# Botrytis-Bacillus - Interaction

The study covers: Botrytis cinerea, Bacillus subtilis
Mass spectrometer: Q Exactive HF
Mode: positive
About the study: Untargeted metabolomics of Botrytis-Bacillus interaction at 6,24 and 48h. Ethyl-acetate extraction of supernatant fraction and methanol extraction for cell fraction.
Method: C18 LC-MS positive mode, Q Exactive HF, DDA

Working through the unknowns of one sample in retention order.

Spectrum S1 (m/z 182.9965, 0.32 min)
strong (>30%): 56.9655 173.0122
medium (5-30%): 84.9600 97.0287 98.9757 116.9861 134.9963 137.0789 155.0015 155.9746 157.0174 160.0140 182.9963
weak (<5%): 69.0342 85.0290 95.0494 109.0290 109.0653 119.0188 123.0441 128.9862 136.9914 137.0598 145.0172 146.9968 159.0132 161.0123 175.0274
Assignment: Reads as calcium adduct ion (CaC7H6NONa+).

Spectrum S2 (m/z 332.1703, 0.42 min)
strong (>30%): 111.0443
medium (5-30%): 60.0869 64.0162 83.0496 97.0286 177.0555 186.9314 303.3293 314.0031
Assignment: Best ion formula, uncertain: C15H26NO7+.

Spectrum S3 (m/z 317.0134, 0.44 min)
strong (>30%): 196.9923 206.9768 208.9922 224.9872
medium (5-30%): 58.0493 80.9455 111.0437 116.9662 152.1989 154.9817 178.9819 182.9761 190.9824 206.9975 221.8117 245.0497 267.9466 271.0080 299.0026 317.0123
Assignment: Precursor loses H2O to 299.0026, CH2O2 to 271.0080. Ranked ion formulas (unconfirmed): C11H14BrN2O4+ (score 0.35, explains 59%).
